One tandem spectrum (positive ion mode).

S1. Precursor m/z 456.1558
81.0701: 0.09 C6H9+ / 93.0699: 0.08 C7H9+ / 95.0859: 0.12 C7H11+ / 105.0700: 0.09 C8H9+ / 107.0855: 0.08 C8H11+ / 109.1013: 0.11 C8H13+ / 119.0856: 0.10 C9H11+ / 121.1010: 0.10 / 131.0856: 0.05 C10H11+ / 133.1013: 0.07 / 137.0598: 0.17 C8H9O2+ / 145.1013: 0.05 C11H13+ / 147.1170: 0.07 / 149.0959: 0.05 C10H13O+ / 165.0910: 0.12 C10H13O2+ / 206.0838: 0.15 C14H10N2+• / 235.0865: 0.05 C15H11N2O+ / 263.0816: 1.00 C16H11N2O2+ / 281.0921: 0.28 C16H13N2O3+ / 309.0870: 0.45 C17H13N2O4+ / 437.3391: 0.06 / 456.1558: 0.29 C26H22N3O5+ (precursor)
Best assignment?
Tentative composition C26H22N3O5+. RT = 3.5 min

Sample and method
Organisms in the study include: Homo sapiens, Solanum lycopersicum
Acquired on: Q Exactive
Preparation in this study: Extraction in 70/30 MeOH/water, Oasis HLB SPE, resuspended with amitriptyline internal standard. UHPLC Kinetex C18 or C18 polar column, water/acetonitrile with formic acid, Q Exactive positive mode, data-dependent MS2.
Material: mixture of extracts
Method: C18-RTshift chromatography, positive mode, Q Exactive
Group: mixture percent fecal 1_fecal 2_tomato_serum: 20_40_20_20
Extract: 70/30 methanol/water, SPE
Project: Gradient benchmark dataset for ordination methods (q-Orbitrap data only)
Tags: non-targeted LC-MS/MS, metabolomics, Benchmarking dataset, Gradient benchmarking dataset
